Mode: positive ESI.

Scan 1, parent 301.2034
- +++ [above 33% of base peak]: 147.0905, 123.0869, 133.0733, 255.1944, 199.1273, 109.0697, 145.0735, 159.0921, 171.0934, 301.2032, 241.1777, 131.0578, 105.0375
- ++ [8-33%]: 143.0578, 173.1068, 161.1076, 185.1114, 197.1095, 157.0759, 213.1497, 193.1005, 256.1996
Low-mass fragments fit 173.1068 C11H13N2+, 161.1076 C10H13N2+, 157.0759 C10H9N2+. No formula scored well. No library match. RT 5.1 min.

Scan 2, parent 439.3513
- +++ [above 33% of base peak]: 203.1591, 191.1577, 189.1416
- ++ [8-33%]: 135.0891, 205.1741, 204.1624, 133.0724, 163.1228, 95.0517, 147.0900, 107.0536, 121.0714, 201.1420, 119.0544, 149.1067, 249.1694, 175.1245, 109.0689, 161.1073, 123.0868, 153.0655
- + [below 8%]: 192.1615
Low-mass fragments fit 163.1228 C10H15N2+, 161.1073 C10H13N2+, 153.0655 C7H9N2O2+. No formula scored well. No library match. RT 5.9 min.

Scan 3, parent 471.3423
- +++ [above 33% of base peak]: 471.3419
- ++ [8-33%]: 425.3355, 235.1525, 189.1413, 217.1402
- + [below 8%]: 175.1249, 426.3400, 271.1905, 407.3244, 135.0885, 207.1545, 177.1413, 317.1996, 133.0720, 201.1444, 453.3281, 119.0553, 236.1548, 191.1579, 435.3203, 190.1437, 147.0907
Mass differences fit 2 H2O to 435.3203, CH2O2 to 425.3355, CH2O2 + H2O to 407.3244. No formula scored well. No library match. RT 5.2 min.

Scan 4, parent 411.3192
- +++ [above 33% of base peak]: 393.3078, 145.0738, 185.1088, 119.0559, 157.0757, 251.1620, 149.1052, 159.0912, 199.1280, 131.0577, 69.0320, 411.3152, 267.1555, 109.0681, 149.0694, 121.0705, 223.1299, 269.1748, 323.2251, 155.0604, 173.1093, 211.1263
Mass differences fit H2O to 393.3078. Low-mass fragments fit 157.0757 C10H9N2+. No formula scored well. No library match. RT 6.0 min.

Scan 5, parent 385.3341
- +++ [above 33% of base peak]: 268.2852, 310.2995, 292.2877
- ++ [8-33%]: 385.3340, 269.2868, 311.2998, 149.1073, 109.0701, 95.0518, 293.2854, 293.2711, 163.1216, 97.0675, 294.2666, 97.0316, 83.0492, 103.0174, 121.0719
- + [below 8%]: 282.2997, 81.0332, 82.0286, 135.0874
Low-mass fragments fit 149.1073 C9H13N2+, 83.0492 C5H7O+, 82.0286 C4H4NO+, 81.0332 C5H5O+. No formula scored well. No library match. RT 5.5 min.

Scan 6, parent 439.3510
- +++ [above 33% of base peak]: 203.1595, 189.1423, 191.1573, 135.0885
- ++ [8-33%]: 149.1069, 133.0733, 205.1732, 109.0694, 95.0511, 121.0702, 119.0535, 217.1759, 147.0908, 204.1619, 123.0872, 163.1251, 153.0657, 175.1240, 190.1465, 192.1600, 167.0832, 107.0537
Low-mass fragments fit 153.0657 C7H9N2O2+, 149.1069 C9H13N2+. No formula scored well. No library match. RT 6.0 min.

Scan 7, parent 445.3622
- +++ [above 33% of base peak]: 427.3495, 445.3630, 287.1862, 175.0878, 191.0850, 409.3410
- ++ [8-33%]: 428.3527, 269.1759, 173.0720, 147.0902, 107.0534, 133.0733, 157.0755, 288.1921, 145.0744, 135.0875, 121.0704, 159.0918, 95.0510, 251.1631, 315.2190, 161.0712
Mass differences fit 2 H2O to 409.3410. No formula scored well. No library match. RT 5.5 min.

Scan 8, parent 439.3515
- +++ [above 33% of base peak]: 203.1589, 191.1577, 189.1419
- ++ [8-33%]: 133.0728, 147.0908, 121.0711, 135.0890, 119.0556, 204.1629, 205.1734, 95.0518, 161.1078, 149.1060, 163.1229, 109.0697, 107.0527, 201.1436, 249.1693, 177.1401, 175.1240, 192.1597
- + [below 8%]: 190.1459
Low-mass fragments fit 163.1229 C10H15N2+, 161.1078 C10H13N2+. No formula scored well. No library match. RT 5.9 min.

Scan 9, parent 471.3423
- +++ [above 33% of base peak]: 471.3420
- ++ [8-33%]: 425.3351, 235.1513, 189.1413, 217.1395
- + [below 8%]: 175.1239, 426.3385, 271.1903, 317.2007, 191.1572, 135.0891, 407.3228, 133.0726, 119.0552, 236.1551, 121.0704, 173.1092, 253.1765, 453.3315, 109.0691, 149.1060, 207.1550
Mass differences fit H2O to 453.3315, CH2O2 to 425.3351. No formula scored well. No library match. RT 5.1 min.

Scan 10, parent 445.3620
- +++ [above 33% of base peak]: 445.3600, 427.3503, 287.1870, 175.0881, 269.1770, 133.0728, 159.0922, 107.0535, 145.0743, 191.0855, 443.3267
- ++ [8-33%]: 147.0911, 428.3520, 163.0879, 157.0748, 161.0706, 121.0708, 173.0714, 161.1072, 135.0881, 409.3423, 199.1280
Mass differences fit H2O to 427.3503. Low-mass fragments fit 161.1072 C10H13N2+, 161.0706 C9H9N2O+. No formula scored well. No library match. RT 5.5 min.

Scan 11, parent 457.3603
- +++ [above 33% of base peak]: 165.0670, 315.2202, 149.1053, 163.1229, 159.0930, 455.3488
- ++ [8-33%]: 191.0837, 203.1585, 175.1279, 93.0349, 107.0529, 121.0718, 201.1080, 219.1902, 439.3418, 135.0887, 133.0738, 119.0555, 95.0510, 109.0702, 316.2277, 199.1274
Low-mass fragments fit 163.1229 C10H15N2+. No formula scored well. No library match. RT 6.0 min.

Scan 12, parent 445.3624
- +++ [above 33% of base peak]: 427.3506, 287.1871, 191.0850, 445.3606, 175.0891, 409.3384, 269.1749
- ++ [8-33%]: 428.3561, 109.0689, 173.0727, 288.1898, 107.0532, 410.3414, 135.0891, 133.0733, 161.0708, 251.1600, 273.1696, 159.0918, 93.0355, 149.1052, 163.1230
Mass differences fit H2O to 427.3506. Low-mass fragments fit 163.1230 C10H15N2+. No formula scored well. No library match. RT 5.5 min.

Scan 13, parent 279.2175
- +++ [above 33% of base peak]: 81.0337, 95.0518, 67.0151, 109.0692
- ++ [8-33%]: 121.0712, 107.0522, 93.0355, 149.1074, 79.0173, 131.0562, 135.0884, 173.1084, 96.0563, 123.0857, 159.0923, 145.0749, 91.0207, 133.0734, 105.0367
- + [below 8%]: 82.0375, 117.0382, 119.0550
Low-mass fragments fit 149.1074 C9H13N2+. No formula scored well. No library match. RT 5.1 min.

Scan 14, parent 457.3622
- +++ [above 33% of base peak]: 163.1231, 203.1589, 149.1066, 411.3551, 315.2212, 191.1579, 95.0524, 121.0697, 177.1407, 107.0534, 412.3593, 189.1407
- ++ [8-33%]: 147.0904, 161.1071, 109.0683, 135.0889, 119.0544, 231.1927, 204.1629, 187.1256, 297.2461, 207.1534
Mass differences fit CH2O2 to 411.3551. Low-mass fragments fit 163.1231 C10H15N2+, 161.1071 C10H13N2+. No formula scored well. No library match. RT 5.9 min.

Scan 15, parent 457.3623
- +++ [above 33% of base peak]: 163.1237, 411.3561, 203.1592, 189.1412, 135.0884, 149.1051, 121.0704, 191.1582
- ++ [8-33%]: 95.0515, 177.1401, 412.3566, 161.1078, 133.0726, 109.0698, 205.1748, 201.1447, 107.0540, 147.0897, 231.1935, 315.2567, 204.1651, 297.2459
Mass differences fit CH2O2 to 411.3561. Low-mass fragments fit 161.1078 C10H13N2+. No formula scored well. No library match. RT 5.9 min.

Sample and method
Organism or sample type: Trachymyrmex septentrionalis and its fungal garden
Mass spectrometer: impact HD
Extract: dichloromethane:methanol 2:1
Latitude and longitude as deposited: 34.93 N, 79.35 W
Material: fungus garden
Study: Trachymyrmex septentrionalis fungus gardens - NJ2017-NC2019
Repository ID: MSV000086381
